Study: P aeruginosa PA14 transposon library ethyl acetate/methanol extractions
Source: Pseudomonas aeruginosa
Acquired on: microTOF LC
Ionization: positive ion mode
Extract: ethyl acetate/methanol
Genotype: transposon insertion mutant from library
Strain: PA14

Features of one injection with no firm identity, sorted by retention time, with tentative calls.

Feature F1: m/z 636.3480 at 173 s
70.067/13.7; 120.080/9.9 C8H10N+; 136.074/13.1; 155.087/10.1 C12H11+; 216.152/9.6;
229.151/17.3; 233.131/100.0; 261.127/85.2 C19H17O+; 262.132/21.4; 273.129/9.6 C20H17O+;
279.139/13.7 C19H19O2+; 302.145/16.7 C11H20N5O5+; 358.213/17.0; 371.184/11.2; 376.185/30.1;
379.718/9.9; 439.201/11.2 C23H27N4O5+ loss of C11H19NO2; 511.725/9.6
ID: C34H46N5O7+; most likely C34H45N5O7 as [M+H]+. No structure assigned. A better scan would help confirm this. Confidence 0.86.

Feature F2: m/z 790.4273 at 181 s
120.083/5.6; 136.076/6.6 C8H10NO+; 155.082/20.6 C7H11N2O2+; 217.133/11.9 C13H17N2O+; 229.156/51.6 C11H21N2O3+;
230.161/7.6; 233.131/13.0; 245.125/6.8 C9H17N4O4+; 261.124/19.2 C14H17N2O3+; 286.179/21.5;
287.177/5.4; 365.212/5.6; 383.230/100.0; 384.231/23.4; 390.181/5.4;
408.192/10.4; 505.242/7.8; 530.296/19.6
ID: Tentatively CCC(C)C(NC(=O)C1CCCN1C(=O)CNC(=O)C1CCCN1C(=O)C(Cc1ccccc1)NC(=O)C1CCCN1C(=O)C(N)Cc1ccc(O)cc1)C(=O)O or a related isomer (C41H55N7O9, [M+H]+). Confidence 0.69.
Chance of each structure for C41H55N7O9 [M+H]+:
CCC(C)C(NC(=O)C1CCCN1C(=O)CNC(=O)C1CCCN1C(=O)C(Cc1ccccc1)NC(=O)C1CCCN1C(=O)C(N)Cc1ccc(O)cc1)C(=O)O: 0.69
not listed: 0.31

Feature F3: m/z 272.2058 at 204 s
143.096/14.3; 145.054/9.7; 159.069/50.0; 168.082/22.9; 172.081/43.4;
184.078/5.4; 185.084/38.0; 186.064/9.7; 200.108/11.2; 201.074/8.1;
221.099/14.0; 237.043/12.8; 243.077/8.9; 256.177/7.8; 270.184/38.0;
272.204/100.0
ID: Tentative composition C18H26NO+.

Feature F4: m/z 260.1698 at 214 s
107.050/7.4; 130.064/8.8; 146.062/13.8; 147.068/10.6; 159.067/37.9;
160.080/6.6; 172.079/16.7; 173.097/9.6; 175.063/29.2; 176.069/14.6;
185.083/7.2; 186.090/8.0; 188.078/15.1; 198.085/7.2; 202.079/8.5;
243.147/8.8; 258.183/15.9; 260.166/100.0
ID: Probably not a sample metabolite as such: calcium adduct ion, CaC15H26N+. A better scan would help confirm this. Confidence 0.51.

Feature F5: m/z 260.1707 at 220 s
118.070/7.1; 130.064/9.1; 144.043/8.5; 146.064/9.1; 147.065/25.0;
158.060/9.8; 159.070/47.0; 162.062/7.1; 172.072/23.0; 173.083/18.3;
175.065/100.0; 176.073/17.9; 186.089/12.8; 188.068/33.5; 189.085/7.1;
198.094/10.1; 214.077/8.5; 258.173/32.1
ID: Probably not a sample metabolite as such: calcium adduct ion, CaC15H26N+. A better scan would help confirm this. Confidence 0.69.

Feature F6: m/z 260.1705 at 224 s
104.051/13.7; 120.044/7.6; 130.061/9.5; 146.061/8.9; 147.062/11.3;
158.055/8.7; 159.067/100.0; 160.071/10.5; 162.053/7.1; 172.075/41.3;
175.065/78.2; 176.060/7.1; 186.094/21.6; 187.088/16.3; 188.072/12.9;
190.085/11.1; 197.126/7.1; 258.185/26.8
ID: Probably not a sample metabolite as such: calcium adduct ion, CaC15H26N+. Confidence 0.82.

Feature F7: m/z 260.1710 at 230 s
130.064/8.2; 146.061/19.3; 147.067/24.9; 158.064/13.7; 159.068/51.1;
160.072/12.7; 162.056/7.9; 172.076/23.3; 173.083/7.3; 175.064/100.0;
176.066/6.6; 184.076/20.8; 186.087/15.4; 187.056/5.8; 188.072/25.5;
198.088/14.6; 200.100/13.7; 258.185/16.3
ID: Probably not a sample metabolite as such: calcium adduct ion, CaC15H26N+. A better scan would help confirm this. Confidence 0.77.

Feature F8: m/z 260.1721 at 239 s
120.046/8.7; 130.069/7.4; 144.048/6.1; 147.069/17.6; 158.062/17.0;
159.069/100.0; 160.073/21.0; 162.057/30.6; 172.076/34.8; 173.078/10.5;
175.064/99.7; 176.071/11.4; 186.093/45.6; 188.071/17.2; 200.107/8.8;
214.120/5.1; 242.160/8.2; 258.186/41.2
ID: Probably not a sample metabolite as such: calcium adduct ion, CaC15H26N+. A better scan would help confirm this. Confidence 0.81.

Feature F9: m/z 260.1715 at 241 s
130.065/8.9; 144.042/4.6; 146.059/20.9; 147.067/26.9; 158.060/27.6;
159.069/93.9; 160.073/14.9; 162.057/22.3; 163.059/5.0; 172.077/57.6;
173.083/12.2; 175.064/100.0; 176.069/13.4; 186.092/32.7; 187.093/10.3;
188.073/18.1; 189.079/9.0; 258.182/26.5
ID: Probably not a sample metabolite as such: calcium adduct ion, CaC15H26N+. Confidence 0.82.

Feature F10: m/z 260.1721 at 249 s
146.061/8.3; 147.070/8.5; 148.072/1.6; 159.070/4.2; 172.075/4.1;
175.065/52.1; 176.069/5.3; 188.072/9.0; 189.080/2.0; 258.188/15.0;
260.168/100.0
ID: Probably not a sample metabolite as such: calcium adduct ion, CaC15H26N+. A better scan would help confirm this. Confidence 0.64.

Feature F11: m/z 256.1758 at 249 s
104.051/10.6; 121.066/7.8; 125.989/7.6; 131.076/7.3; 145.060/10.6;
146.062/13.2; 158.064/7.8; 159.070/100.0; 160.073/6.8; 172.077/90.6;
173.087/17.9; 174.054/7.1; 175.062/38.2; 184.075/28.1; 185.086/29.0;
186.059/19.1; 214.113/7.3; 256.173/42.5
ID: Probably not a sample metabolite as such: calcium adduct ion, CaC13H28O2+. Confidence 0.65.

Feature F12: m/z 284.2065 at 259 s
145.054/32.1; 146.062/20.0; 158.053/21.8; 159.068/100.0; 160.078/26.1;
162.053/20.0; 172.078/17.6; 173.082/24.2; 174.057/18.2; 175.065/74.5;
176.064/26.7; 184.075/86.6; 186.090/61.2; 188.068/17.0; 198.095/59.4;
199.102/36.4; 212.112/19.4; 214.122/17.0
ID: Probably not a sample metabolite as such: calcium adduct ion, CaC15H32O2+. A better scan would help confirm this. Confidence 0.67.

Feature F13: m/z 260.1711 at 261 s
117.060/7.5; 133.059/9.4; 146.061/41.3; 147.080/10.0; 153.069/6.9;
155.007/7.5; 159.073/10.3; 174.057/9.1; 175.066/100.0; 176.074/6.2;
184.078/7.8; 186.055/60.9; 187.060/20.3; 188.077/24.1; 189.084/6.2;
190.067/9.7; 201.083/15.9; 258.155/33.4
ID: Probably not a sample metabolite as such: calcium adduct ion, CaC15H26N+. A better scan would help confirm this. Confidence 0.69.

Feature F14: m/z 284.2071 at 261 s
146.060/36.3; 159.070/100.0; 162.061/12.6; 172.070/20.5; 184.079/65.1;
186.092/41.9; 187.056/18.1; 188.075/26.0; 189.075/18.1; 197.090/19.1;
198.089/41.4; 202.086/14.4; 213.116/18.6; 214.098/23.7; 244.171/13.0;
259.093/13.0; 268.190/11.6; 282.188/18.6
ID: Probably not a sample metabolite as such: calcium adduct ion, CaC15H32O2+. A better scan would help confirm this. Confidence 0.69.

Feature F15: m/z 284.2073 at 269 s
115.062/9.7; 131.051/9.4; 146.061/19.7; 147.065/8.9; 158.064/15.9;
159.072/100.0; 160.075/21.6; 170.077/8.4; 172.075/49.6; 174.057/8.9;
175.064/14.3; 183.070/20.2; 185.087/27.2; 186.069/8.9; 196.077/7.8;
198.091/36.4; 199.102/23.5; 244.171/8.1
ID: Probably not a sample metabolite as such: calcium adduct ion, CaC15H32O2+. A better scan would help confirm this. Confidence 0.67.

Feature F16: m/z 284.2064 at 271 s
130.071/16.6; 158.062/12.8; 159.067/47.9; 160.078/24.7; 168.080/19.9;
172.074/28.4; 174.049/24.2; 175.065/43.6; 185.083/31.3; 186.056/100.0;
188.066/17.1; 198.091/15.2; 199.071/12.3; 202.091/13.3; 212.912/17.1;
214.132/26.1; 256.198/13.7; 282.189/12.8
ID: Probably not a sample metabolite as such: calcium adduct ion, CaC15H32O2+. A better scan would help confirm this. Confidence 0.75.

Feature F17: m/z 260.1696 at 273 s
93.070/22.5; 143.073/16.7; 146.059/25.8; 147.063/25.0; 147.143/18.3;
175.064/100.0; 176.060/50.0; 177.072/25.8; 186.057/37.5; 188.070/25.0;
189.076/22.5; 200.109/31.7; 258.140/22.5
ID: Probably not a sample metabolite as such: calcium adduct ion, CaC15H26N+. A better scan would help confirm this. Confidence 0.68.

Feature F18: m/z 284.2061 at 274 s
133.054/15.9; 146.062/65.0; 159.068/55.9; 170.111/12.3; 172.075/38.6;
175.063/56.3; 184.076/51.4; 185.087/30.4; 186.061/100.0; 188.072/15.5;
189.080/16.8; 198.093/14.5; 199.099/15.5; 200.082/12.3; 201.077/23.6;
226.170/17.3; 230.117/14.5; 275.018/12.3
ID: Probably not a sample metabolite as such: calcium adduct ion, CaC15H32O2+. A better scan would help confirm this. Confidence 0.76.

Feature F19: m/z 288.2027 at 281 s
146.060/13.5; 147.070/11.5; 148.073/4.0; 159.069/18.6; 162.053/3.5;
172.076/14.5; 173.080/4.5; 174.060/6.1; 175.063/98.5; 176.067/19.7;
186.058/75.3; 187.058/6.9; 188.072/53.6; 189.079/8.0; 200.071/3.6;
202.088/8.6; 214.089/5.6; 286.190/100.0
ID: Probably not a sample metabolite as such: magnesium adduct ion, MgC14H29N2ONa+. Confidence 0.58.

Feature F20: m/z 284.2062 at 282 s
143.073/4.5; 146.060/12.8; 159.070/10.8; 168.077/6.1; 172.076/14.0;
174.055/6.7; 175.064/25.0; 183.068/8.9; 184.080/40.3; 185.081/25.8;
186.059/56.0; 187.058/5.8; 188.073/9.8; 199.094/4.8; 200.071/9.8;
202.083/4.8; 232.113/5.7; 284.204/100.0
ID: Probably not a sample metabolite as such: calcium adduct ion, CaC13H30N3O+. Confidence 0.91.

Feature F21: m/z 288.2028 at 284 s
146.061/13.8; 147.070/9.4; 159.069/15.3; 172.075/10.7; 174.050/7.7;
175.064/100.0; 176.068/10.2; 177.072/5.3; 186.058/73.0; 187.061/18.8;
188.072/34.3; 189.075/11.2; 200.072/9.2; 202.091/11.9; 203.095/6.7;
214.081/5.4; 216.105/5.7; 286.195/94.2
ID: Probably not a sample metabolite as such: magnesium adduct ion, MgC14H29N2ONa+. Confidence 0.58.

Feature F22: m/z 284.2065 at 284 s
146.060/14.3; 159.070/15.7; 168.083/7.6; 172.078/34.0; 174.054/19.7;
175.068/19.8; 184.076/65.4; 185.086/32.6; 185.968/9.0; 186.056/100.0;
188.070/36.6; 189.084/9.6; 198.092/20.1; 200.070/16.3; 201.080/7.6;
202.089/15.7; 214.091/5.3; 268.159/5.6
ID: Probably not a sample metabolite as such: calcium adduct ion, CaC13H30N3O+. Confidence 0.91.

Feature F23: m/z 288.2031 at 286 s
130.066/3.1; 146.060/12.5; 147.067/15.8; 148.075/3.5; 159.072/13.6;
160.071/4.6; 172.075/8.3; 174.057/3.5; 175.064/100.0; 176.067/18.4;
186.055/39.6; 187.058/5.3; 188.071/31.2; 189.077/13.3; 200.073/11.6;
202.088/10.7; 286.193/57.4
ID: Probably not a sample metabolite as such: magnesium adduct ion, MgC14H29N2ONa+. Confidence 0.58.

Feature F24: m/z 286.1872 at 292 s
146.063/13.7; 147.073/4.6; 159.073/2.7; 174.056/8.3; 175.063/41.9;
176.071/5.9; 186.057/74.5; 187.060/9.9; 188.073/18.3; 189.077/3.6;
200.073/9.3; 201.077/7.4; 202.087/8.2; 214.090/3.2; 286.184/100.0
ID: Probably not a sample metabolite as such: calcium adduct ion, CaC17H28N+. Confidence 0.81.

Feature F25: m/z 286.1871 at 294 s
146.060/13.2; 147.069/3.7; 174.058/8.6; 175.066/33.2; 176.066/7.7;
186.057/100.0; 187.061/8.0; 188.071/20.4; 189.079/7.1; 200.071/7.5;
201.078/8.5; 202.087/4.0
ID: Probably not a sample metabolite as such: calcium adduct ion, CaC17H28N+. Confidence 0.81.
